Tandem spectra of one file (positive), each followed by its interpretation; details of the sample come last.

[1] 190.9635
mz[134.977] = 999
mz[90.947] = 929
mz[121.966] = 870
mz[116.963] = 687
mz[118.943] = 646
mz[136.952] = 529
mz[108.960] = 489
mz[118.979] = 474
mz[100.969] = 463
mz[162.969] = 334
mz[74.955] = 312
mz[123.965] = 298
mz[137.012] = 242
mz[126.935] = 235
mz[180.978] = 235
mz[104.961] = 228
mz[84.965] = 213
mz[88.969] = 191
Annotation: Reads as inorganic or metal-containing ion. This scan alone may not settle the call. Retention 1.2 min.

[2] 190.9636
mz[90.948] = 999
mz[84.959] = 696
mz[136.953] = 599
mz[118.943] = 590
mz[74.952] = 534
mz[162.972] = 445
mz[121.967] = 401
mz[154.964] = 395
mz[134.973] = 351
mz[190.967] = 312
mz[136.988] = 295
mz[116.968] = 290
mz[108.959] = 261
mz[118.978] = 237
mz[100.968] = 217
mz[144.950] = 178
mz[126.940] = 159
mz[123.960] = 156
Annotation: Reads as inorganic or metal-containing ion. This scan alone may not settle the call. Retention 1.3 min.

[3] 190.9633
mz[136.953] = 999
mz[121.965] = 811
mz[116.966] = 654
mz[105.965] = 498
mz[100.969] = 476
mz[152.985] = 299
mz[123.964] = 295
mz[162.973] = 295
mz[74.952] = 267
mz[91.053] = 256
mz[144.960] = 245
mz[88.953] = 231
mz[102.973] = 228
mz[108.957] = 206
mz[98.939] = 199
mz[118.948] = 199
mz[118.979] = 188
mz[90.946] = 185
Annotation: Reads as inorganic or metal-containing ion. This scan alone may not settle the call. Retention 1.3 min.

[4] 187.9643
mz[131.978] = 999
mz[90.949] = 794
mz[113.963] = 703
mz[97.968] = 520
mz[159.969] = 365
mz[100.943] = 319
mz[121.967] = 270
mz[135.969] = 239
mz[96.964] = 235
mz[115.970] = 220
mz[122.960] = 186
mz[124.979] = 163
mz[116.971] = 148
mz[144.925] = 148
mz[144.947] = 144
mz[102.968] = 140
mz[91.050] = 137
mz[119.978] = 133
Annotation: Neutral losses: CO to 159.969, C2H2O3 to 113.963. No formula scored well. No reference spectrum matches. Retention 1.2 min.

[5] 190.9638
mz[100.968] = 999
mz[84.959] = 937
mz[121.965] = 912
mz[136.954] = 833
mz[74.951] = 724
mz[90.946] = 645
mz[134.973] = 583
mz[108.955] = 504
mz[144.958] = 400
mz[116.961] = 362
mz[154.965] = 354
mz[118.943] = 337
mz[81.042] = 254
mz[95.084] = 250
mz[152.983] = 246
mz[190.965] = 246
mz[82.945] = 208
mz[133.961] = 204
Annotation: Reads as inorganic or metal-containing ion. This scan alone may not settle the call. Retention 1.8 min.

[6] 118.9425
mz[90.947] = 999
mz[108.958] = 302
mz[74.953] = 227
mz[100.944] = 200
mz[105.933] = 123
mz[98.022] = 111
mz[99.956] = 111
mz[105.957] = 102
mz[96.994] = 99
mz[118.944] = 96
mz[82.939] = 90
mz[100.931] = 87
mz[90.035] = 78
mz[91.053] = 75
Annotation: Reads as inorganic or metal-containing ion. Retention 1.7 min.

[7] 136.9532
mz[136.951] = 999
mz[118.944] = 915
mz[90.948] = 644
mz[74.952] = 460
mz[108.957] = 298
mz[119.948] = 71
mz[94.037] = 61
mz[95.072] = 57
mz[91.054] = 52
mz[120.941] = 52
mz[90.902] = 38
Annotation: Reads as inorganic or metal-containing ion. Retention 1.7 min.

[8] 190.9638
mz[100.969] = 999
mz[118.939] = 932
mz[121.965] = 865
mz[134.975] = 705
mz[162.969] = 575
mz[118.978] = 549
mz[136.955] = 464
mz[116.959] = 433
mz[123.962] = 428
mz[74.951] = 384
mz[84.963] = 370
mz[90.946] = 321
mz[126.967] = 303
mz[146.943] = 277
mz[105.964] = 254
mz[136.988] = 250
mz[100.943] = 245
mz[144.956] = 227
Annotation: Reads as inorganic or metal-containing ion. This scan alone may not settle the call. Retention 1.7 min.

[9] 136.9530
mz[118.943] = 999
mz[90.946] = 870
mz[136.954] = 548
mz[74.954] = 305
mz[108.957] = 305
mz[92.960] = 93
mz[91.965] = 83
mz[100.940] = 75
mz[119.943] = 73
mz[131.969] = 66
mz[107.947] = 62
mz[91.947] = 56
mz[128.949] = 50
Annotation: Reads as inorganic or metal-containing ion. Retention 1.8 min.

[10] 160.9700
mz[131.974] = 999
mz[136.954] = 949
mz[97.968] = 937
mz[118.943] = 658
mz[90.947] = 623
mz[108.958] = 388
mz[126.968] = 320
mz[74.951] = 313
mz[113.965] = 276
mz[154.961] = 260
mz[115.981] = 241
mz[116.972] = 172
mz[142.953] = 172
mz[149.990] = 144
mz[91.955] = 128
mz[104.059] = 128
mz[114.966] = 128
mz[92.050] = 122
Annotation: Reads as inorganic or metal-containing ion. Retention 1.5 min.

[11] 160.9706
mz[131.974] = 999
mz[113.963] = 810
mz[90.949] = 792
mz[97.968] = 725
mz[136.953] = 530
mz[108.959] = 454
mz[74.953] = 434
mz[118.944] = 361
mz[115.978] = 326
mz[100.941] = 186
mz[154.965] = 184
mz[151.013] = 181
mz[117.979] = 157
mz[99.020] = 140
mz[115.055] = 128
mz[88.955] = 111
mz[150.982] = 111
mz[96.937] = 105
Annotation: Reads as inorganic or metal-containing ion. Retention 1.7 min.

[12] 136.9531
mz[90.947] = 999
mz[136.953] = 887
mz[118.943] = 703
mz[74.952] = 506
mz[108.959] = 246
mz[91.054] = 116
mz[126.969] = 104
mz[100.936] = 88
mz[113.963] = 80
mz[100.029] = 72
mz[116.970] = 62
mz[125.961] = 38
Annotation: Reads as inorganic or metal-containing ion. Retention 1.8 min.

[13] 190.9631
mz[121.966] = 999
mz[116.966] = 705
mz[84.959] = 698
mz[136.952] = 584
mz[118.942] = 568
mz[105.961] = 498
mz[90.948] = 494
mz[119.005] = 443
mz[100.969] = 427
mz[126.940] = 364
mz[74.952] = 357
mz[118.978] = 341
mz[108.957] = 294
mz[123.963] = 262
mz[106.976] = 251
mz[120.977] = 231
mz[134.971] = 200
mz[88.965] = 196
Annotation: Reads as inorganic or metal-containing ion. This scan alone may not settle the call. Retention 1.3 min.

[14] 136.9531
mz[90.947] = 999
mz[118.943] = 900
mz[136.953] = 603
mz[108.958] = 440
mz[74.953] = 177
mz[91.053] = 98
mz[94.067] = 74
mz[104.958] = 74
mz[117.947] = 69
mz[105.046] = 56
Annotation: Reads as inorganic or metal-containing ion. Retention 1.2 min.

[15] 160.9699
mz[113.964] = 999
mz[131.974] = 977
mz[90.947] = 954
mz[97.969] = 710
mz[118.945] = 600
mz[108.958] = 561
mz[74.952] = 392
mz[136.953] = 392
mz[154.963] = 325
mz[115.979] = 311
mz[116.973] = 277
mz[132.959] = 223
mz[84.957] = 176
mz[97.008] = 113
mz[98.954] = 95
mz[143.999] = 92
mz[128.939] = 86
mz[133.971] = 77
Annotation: Reads as inorganic or metal-containing ion. Retention 1.5 min.

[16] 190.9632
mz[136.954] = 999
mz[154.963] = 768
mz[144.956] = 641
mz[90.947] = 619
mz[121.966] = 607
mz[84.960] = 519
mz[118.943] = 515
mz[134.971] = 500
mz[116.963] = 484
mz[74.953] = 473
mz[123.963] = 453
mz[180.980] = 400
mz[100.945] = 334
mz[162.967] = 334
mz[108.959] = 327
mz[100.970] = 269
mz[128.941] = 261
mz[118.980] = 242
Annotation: Reads as inorganic or metal-containing ion. This scan alone may not settle the call. Retention 1.6 min.

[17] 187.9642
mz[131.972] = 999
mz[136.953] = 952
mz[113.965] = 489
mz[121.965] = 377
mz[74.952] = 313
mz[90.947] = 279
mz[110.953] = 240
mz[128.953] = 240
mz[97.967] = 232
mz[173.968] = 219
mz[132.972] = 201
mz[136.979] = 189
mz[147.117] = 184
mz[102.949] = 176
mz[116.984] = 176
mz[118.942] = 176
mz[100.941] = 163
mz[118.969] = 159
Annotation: Neutral losses: C2H2O3 to 113.965. No formula scored well. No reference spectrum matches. Retention 1.5 min.

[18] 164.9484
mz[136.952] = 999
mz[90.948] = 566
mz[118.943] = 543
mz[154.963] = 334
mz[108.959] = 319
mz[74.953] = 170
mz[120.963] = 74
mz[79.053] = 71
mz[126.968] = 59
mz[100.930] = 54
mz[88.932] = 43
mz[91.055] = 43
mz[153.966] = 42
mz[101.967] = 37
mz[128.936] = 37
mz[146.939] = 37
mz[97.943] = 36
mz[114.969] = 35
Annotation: Reads as inorganic or metal-containing ion. Retention 1.8 min.

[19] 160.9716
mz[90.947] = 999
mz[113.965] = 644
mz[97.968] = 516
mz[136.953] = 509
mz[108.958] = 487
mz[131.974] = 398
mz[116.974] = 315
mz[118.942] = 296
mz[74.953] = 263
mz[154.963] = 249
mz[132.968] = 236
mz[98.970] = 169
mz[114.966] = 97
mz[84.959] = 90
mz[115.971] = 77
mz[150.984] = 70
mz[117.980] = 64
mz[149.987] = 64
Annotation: Reads as inorganic or metal-containing ion. Retention 1.4 min.

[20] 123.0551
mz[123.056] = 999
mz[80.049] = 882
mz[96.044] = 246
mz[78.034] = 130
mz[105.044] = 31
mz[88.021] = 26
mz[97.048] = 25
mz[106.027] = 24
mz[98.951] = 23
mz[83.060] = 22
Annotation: [M+H]+ of C6H6N2O, probably Nicotinamide, NC(=O)c1cccnc1. Class: Pyridines and derivatives. Retention 1.4 min.
Chance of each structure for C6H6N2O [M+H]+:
- Nicotinamide, NC(=O)c1cccnc1: 90%
- other: 10%
Peaks:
- m/z 78.034 C5H4N+ loss of CH3NO
- m/z 80.049 C5H6N+ loss of HNCO
- m/z 96.044 C5H6NO+ loss of HCN
- m/z 123.056 C6H7N2O+ precursor

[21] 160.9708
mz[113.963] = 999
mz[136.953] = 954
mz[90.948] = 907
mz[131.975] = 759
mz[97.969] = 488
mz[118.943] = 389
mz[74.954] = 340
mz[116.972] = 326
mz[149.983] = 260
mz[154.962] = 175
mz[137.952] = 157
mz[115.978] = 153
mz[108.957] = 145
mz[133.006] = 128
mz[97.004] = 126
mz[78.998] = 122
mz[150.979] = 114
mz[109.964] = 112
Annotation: Reads as inorganic or metal-containing ion. Retention 1.9 min.

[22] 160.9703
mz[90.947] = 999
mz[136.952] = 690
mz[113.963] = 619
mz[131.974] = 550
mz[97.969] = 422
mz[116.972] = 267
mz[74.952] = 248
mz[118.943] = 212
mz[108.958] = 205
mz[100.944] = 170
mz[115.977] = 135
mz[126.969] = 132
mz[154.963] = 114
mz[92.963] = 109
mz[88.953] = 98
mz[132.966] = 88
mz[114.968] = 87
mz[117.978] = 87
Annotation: Reads as inorganic or metal-containing ion. Retention 1.6 min.

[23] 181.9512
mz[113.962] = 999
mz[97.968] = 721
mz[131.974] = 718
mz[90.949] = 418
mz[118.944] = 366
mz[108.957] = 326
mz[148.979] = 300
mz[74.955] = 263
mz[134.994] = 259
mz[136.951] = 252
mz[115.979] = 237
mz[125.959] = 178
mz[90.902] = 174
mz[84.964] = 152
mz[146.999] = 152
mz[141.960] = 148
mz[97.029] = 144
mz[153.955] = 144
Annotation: Reads as inorganic or metal-containing ion. Retention 1.7 min.

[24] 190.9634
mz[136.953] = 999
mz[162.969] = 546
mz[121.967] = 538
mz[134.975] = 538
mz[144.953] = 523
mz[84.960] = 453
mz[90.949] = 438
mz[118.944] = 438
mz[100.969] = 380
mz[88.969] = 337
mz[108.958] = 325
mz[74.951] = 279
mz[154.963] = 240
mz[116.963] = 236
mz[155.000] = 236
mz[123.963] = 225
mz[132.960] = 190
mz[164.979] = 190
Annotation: Reads as inorganic or metal-containing ion. This scan alone may not settle the call. Retention 1.3 min.

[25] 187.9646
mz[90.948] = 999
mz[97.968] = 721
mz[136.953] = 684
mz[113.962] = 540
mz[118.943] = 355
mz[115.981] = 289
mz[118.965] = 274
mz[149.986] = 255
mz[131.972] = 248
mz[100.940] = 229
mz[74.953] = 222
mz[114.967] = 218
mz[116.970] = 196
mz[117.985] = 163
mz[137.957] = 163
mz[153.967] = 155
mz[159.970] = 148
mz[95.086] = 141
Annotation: Neutral losses: CO to 159.970. No formula scored well. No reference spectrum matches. Retention 1.3 min.

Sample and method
Instrument: maXis
Study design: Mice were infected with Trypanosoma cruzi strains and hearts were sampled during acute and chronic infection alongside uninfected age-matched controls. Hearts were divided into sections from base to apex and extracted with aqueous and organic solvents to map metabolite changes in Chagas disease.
Preparation in this study: Two-step extraction: 50% methanol then 3:1 dichloromethane:methanol. Kinetex C8 50x2.1 mm column, water and acetonitrile with 0.1% formic acid, maXis QTOF mass spectrometer.
Run type: pooled QC
Data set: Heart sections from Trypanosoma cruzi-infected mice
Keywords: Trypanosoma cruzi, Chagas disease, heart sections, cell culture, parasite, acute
